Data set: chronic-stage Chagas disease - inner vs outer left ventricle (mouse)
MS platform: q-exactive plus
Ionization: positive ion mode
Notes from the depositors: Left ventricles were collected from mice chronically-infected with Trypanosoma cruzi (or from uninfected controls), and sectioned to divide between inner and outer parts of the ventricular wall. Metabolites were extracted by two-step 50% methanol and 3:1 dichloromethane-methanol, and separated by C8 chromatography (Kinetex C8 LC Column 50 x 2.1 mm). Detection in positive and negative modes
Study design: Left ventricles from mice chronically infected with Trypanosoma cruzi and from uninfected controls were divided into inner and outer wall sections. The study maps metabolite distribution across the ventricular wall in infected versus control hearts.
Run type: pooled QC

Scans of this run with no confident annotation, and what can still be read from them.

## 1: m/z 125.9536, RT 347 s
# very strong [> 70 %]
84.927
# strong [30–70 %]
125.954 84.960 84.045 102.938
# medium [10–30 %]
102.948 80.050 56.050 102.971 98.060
Likely inorganic or metal-containing ion.

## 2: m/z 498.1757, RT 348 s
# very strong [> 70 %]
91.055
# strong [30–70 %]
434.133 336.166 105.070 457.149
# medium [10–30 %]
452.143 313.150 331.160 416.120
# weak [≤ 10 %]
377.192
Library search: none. No confident formula. Small ions: 105.070 C8H9+, 91.055 C7H7+.

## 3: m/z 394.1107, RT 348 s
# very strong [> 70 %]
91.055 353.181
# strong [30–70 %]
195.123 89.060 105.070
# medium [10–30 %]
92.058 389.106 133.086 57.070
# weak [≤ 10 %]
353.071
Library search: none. No confident formula. Small ions: 105.070 C8H9+, 91.055 C7H7+, 89.060 C4H9O2+, 57.070 C4H9+.
